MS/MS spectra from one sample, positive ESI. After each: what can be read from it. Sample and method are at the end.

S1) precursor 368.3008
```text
83.0856, 13 "C6H11+"
87.0806, 28 "C5H11O+"
101.0962, 49 "C6H13O+"
103.0753, 38 "C5H11O2+"
159.1381, 100 "C9H19O2+"
173.1536, 15 "C10H21O2+"
213.1283, 11
217.1798, 29
245.1533, 12
273.1487, 21
278.1892, 11
301.1435, 13
305.1751, 14
319.1543, 24
333.1692, 22
333.2062, 14
351.1801, 26
351.2744, 32 "C18H39O6+ (loss of NH3)"
```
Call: Best ion formula, uncertain: C18H42NO6+. (p = 0.57). Elutes at 8.8 min.

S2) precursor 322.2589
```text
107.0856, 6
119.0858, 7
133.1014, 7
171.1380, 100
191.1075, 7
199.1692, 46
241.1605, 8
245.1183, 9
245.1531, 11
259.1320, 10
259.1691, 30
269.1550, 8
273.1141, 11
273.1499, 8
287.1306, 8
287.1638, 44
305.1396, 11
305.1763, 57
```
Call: Ion C16H36NO5+, likely [M+NH4]+ of C16H32O5; structure open. Some main peaks are unassigned, so the spectrum may be mixed. Elutes at 8.5 min.

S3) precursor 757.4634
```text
93.0700, 7 "C7H9+"
105.0705, 5 "C8H9+"
133.1009, 5 "C10H13+"
137.0959, 5 "C9H13O+"
205.8453, 5
248.1988, 7
615.9747, 5
661.4189, 10 "C37H59NO9+•"
679.4313, 10 "C40H59N2O7+ (loss of C2H6O3)"
697.4424, 28 "C40H61N2O8+ (loss of C2H4O2)"
739.4517, 13 "C42H63N2O9+ (loss of H2O)"
757.4652, 100 "C42H65N2O10+ precursor"
```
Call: Ion C42H65N2O10+, likely [M+H]+ of C42H64N2O10; structure open. (p = 0.70). Elutes at 8.9 min.
Ranked candidates for C42H64N2O10 [M+H]+: 5% CNCCNCC1(O)C2OC(=O)C=C2C2C(CC3(O)C2(C)CCC2C3(O)CC3CC(C(C)C4CCCC4)CCC4C(O)CCC2(C=O)C34OC(C)=O)C1O (in silico) | 3% CNCCNCC1(O)C2OC(=O)C=C2C2C(CC3(OC(C)=O)C2(C)CCC2C3(O)CC3CC(C(C)C4CCCC4)CCC4C(O)CCC2(C=O)C34O)C1O (in silico) | 3% CNCCNCC1(O)C2OC(=O)C=C2C2C(CC3(O)C2(C)CCC2C3(O)CC3CC(C(C)C4CCCC4)CCC4C(OC(C)=O)CCC2(C=O)C34O)C1O (in silico) | 89% not listed

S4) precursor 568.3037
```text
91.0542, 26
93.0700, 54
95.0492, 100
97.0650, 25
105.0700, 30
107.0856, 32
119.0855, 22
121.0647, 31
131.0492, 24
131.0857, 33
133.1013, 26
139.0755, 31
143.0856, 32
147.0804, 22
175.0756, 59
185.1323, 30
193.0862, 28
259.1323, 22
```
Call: Low-mass fragments fit 143.0856 C11H11+, 139.0755 C8H11O2+, 133.1013 C10H13+, 131.0857 C10H11+, 121.0647 C8H9O+, 119.0855 C9H11+, 107.0856 C8H11+, 105.0700 C8H9+, 97.0650 C6H9O+, 95.0492 C6H7O+, 93.0700 C7H9+, 91.0542 C7H7+. Commonly read as 91.0542 (benzyl or tropylium), though other structures fit. No confident formula. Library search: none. Elutes at 8.7 min.

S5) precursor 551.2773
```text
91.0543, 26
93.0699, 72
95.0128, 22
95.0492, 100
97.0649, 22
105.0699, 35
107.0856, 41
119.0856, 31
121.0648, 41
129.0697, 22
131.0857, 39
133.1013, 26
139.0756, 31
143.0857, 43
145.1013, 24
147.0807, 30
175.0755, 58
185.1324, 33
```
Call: Low-mass fragments fit 145.1013 C11H13+, 143.0857 C11H11+, 139.0756 C8H11O2+, 133.1013 C10H13+, 131.0857 C10H11+, 129.0697 C10H9+, 121.0648 C8H9O+, 119.0856 C9H11+, 107.0856 C8H11+, 105.0699 C8H9+, 97.0649 C6H9O+, 95.0492 C6H7O+, 95.0128 C5H3O2+, 93.0699 C7H9+, 91.0543 C7H7+. Commonly read as 91.0543 (benzyl or tropylium), though other structures fit. Formula candidates: C29H44O8P+, score 0.29. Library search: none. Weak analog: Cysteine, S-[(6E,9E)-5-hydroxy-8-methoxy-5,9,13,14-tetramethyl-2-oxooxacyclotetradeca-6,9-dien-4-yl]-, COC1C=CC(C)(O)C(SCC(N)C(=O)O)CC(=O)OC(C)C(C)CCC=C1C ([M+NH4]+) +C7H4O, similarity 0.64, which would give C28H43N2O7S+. Elutes at 8.7 min.

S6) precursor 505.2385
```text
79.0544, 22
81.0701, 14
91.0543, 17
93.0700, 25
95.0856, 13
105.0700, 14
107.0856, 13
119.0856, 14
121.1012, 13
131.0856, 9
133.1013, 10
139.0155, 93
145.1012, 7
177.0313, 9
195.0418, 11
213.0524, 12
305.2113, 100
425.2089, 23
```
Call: Low-mass fragments fit 145.1012 C11H13+, 133.1013 C10H13+, 131.0856 C10H11+, 121.1012 C9H13+, 119.0856 C9H11+, 107.0856 C8H11+, 105.0700 C8H9+, 95.0856 C7H11+, 93.0700 C7H9+, 91.0543 C7H7+, 81.0701 C6H9+, 79.0544 C6H7+. Commonly read as 91.0543 (benzyl or tropylium), though other structures fit. No confident formula. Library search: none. Elutes at 8.6 min.

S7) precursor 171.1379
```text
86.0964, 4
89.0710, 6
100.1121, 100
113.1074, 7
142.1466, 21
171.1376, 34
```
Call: Ion C10H19O2+, likely [M+H]+ of C10H18O2; structure open. Some main peaks are unassigned, so the spectrum may be mixed. Elutes at 8.9 min.

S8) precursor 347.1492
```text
109.1013, 9 "C8H13+"
115.0391, 24 "C5H7O3+"
135.0805, 9 "C9H11O+"
171.0806, 9 "C12H11O+"
181.0856, 9 "C10H13O3+"
185.0959, 14 "C13H13O+"
209.0964, 10 "C15H13O+"
213.0910, 28 "C14H13O2+"
227.1072, 21 "C15H15O2+"
241.0862, 17 "C15H13O3+"
255.1020, 19 "C16H15O3+ (loss of C3H8O3)"
269.1183, 9 "C17H17O3+ (loss of C2H6O3)"
273.1125, 34 "C16H17O4+ (loss of C3H6O2)"
287.1281, 100 "C17H19O4+ (loss of C2H4O2)"
315.1226, 22 "C18H19O5+ (loss of CH4O)"
315.1595, 11
329.1744, 12
347.1481, 25 "C19H23O6+ precursor"
```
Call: Best ion formula, uncertain: C19H23O6+. (p = 0.75). Elutes at 8.7 min.

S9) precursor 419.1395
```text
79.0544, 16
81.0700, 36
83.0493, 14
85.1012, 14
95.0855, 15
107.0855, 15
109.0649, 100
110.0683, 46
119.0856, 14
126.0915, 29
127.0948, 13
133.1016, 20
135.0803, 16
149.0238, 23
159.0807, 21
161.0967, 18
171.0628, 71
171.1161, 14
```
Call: Low-mass fragments fit 135.0803 C9H11O+, 133.1016 C10H13+, 126.0915 C7H12NO+, 119.0856 C9H11+, 109.0649 C7H9O+, 107.0855 C8H11+, 95.0855 C7H11+, 85.1012 C6H13+, 83.0493 C5H7O+, 81.0700 C6H9+, 79.0544 C6H7+. No confident formula. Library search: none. Elutes at 8.8 min.

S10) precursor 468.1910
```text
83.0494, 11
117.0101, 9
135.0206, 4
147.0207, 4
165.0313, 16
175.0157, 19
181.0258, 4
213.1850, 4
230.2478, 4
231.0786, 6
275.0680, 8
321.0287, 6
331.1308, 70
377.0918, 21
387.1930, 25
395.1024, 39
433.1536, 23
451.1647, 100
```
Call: Mass differences fit NH3 to 451.1647, H2O + NH3 to 433.1536. Low-mass fragments fit 83.0494 C5H7O+. No confident formula. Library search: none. Elutes at 8.8 min.

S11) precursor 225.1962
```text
83.0857, 5 "C6H11+"
100.1121, 37 "C6H14N+"
143.1180, 6 "C7H15N2O+ (loss of C6H10)"
147.1169, 1
151.1119, 1
165.0909, 2
193.1228, 1
225.1962, 100 "C13H25N2O+ precursor"
```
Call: Likely Dicyclohexylurea, O=C(NC1CCCCC1)NC1CCCCC1 (C13H24N2O, [M+H]+). Class: Organic carbonic acids and derivatives. (p = 0.71). Elutes at 8.5 min.
Ranked candidates for C13H24N2O [M+H]+: 71% Dicyclohexylurea, O=C(NC1CCCCC1)NC1CCCCC1 | 29% not listed

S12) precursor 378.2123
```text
79.0545, 34 "C6H7+"
81.0701, 9 "C6H9+"
93.0700, 53 "C7H9+"
95.0492, 34 "C6H7O+"
95.0856, 14 "C7H11+"
121.1012, 100 "C9H13+"
137.0963, 13 "C9H13O+"
139.1120, 19 "C9H15O+"
151.1118, 9 "C10H15O+"
165.0911, 56 "C10H13O2+"
283.1696, 12
297.1849, 11
315.1588, 10
315.1958, 8
343.1536, 11
343.1905, 22
361.1638, 16
361.2018, 21
```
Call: Ion C17H32NO8+, likely [M+NH4]+ of C17H28O8; structure open. (p = 0.86). Elutes at 8.6 min.

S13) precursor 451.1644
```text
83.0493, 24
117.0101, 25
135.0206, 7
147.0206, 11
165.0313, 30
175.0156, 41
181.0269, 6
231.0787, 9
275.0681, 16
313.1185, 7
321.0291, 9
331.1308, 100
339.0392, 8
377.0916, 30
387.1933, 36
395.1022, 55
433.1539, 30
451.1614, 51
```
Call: Mass differences fit H2O to 433.1539, C4H8 to 395.1022. Low-mass fragments fit 83.0493 C5H7O+. Formula candidates: C24H29NaO5P+, score 0.13. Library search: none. Elutes at 8.8 min.

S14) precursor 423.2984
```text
81.0699, 20 "C6H9+"
93.0700, 20 "C7H9+"
95.0490, 13 "C6H7O+"
95.0856, 22 "C7H11+"
105.0701, 15 "C8H9+"
109.0648, 20 "C7H9O+"
109.1014, 18 "C8H13+"
119.0853, 21 "C9H11+"
121.0650, 16 "C8H9O+"
121.1011, 17 "C9H13+"
123.0806, 17 "C8H11O+"
133.1012, 17 "C10H13+"
135.0803, 14 "C9H11O+"
145.1012, 17 "C11H13+"
163.1115, 14 "C11H15O+"
199.1117, 14 "C14H15O+"
264.2689, 100 "C18H34N+"
391.1748, 15
```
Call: Likely Sphingosyl PE (d18:1), CCCCCCCCCCCCCC=CC(O)C(N)COP(=O)(O)OCCN or a close isomer (C20H43N2O5P, [M+H]+). This scan alone may not settle the call. (p = 0.79). Elutes at 8.5 min.
Ranked candidates for C20H43N2O5P [M+H]+: 33% Sphingosyl PE (d18:1), CCCCCCCCCCCCCC=CC(O)C(N)COP(=O)(O)OCCN | 67% not listed

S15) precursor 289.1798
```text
81.0700, 24 "C6H9+"
83.0857, 24 "C6H11+"
88.0759, 15
95.0856, 16 "C7H11+"
97.1012, 23 "C7H13+"
106.0862, 17
107.0847, 15 "C8H11+"
121.1013, 23 "C9H13+"
151.0755, 71 "C9H11O2+"
163.1482, 61 "C12H19+"
181.1588, 60 "C12H21O+"
227.1641, 19
229.1217, 18 "C15H17O2+ (loss of C3H8O)"
229.1577, 12
244.1909, 100
245.1750, 77
271.1690, 23 "C18H23O2+ (loss of H2O)"
289.1797, 58 "C18H25O3+ precursor"
```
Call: Best ion formula, uncertain: C18H25O3+. (p = 0.83). Elutes at 8.5 min.

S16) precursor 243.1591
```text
81.0701, 13 "C6H9+"
83.0493, 8 "C5H7O+"
91.0543, 7 "C7H7+"
95.0857, 5 "C7H11+"
97.0650, 4 "C6H9O+"
105.0699, 11 "C8H9+"
107.0855, 5 "C8H11+"
119.0856, 10 "C9H11+"
121.1013, 7 "C9H13+"
123.1169, 11 "C9H15+"
133.1013, 6 "C10H13+"
147.1169, 69 "C11H15+ (loss of C2H8O4)"
157.1014, 14 "C12H13+ (loss of CH10O4)"
165.1275, 32 "C11H17O+ (loss of C2H6O3)"
175.1118, 19 "C12H15O+ (loss of CH8O3)"
193.1226, 13 "C12H17O2+ (loss of CH6O2)"
211.1328, 14 "C12H19O3+ (loss of CH4O)"
229.1437, 100 "C12H21O4+ (loss of CH2)"
```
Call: Tentatively the lipid FA 12:2;O2 methyl ester (C13H22O4, [M+H]+). (p = 0.55). Elutes at 8.8 min.

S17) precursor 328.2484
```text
95.0856, 11 "C7H11+"
123.0805, 13 "C8H11O+"
129.0909, 16 "C7H13O2+"
140.1071, 29 "C8H14NO+"
155.1067, 25 "C9H15O2+"
158.1177, 100 "C8H16NO2+"
175.1126, 14 "C12H15O+"
176.1282, 42 "C8H18NO3+"
191.1070, 12
219.1020, 11
247.0965, 17
251.1277, 18
279.1225, 19
279.1588, 13
293.1753, 11
310.2375, 15 "C18H32NO3+ (loss of H2O)"
311.1484, 11
328.2491, 40 "C18H34NO4+ precursor"
```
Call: Likely CC(C)CC1NC(=O)CCCCCCCC(C)OC(=O)CC1O or a close isomer (C18H33NO4, [M+H]+). (p = 0.75). Elutes at 8.9 min.

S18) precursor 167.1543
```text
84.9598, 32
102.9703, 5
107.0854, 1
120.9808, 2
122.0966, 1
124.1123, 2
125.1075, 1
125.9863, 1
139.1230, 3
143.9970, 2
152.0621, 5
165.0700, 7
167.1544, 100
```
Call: Best ion formula, uncertain: C10H19N2+. The call may need more than this one scan. Elutes at 8.9 min.

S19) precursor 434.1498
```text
76.0396, 21 "C2H6NO2+"
81.0701, 30 "C6H9+"
102.0550, 21 "C4H8NO2+"
109.0649, 26 "C7H9O+"
126.0914, 23 "C7H12NO+"
191.0622, 37 "C12H12Cl+"
211.1119, 35 "C15H15O+"
217.0779, 15 "C14H14Cl+"
219.0573, 100 "C13H12ClO+"
219.0938, 14 "C14H16Cl+"
245.0729, 15 "C12H17Cl2N+•"
251.1432, 64 "C18H19O+"
259.1249, 21 "C17H20Cl+"
268.1696, 13 "C18H22NO+"
276.1519, 12 "C17H23ClN+"
287.1199, 29 "C18H20ClO+"
304.1463, 53 "C18H23ClNO+"
362.1519, 22 "C20H25ClNO3+ (loss of H5ClO2)"
```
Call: Best ion formula, uncertain: C20H30Cl2NO5+. (p = 0.61). Elutes at 8.7 min.

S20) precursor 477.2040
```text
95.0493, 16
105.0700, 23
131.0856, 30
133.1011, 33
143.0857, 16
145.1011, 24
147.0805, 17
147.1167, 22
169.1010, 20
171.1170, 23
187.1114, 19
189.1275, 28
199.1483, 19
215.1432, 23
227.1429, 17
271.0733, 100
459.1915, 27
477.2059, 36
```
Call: Formula candidates: C25H34O7P+, score 0.85. The first would be C25H33O7P as [M+H]+. Assuming C25H34O7P+: main product ions: 271.0733 C12H16O5P+, 227.1429 C16H19O+, 215.1432 C15H19O+, 199.1483 C15H19+, 189.1275 C13H17O+, 187.1114 C13H15O+, 171.1170 C13H15+, 169.1010 C13H13+, 147.1167 C11H15+, 147.0805 C10H11O+, 145.1011 C11H13+, 143.0857 C11H11+, 133.1011 C10H13+, 131.0856 C10H11+, 105.0700 C8H9+, 95.0493 C6H7O+. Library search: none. Elutes at 8.8 min.

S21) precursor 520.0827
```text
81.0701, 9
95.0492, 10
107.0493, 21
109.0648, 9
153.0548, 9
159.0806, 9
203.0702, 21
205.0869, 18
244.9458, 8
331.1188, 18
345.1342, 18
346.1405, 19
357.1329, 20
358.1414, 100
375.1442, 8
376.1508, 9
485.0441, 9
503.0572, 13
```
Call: Mass differences fit NH3 to 503.0572. Low-mass fragments fit 153.0548 C8H9O3+, 109.0648 C7H9O+, 107.0493 C7H7O+, 95.0492 C6H7O+, 81.0701 C6H9+. Formula candidates: C25H23KNO7S+, score 0.15. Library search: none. Elutes at 8.8 min.

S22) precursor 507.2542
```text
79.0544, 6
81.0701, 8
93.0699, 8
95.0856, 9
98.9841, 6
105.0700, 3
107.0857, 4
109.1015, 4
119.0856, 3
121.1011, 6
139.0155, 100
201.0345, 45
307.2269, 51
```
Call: Low-mass fragments fit 121.1011 C9H13+, 95.0856 C7H11+, 93.0699 C7H9+, 81.0701 C6H9+, 79.0544 C6H7+. No confident formula. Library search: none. Elutes at 8.7 min.

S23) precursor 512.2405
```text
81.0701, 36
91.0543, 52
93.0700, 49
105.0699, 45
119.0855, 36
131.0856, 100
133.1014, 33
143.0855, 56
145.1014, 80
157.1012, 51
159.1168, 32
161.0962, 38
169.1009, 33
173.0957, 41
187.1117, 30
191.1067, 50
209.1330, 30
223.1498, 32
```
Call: Formula candidates: C25H39NO8P+, score 0.55. The first would be C25H38NO8P as [M+H]+. Assuming C25H39NO8P+: peaks explained: 209.1330 C16H17+, 191.1067 C12H15O2+, 187.1117 C13H15O+, 173.0957 C12H13O+, 169.1009 C13H13+, 161.0962 C11H13O+, 159.1168 C12H15+, 157.1012 C12H13+, 145.1014 C11H13+, 143.0855 C11H11+, 133.1014 C10H13+, 131.0856 C10H11+, 119.0855 C9H11+, 105.0699 C8H9+, 93.0700 C7H9+, 91.0543 C7H7+, 81.0701 C6H9+. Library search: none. Elutes at 8.5 min.

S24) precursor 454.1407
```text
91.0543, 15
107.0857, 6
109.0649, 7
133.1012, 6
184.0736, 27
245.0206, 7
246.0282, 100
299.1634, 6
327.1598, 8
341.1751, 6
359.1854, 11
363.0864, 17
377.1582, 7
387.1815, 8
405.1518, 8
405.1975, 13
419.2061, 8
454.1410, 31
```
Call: Low-mass fragments fit 133.1012 C10H13+, 109.0649 C7H9O+, 107.0857 C8H11+, 91.0543 C7H7+. Commonly read as 91.0543 (benzyl or tropylium), though other structures fit. No confident formula. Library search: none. Elutes at 8.8 min.

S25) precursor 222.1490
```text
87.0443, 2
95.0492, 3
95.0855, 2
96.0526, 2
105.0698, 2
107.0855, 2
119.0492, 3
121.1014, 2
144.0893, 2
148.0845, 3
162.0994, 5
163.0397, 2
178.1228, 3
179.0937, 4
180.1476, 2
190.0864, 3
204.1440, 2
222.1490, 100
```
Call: Best ion formula, uncertain: C13H20NO2+. Elutes at 8.7 min.

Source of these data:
Source given for the study: Ocean Environmental Samples
Instrument: Q Exactive
This injection: method: Q Exactive LC-MS
Data set: 220420 PlumesBlooms EnvMetabOrbi
Repository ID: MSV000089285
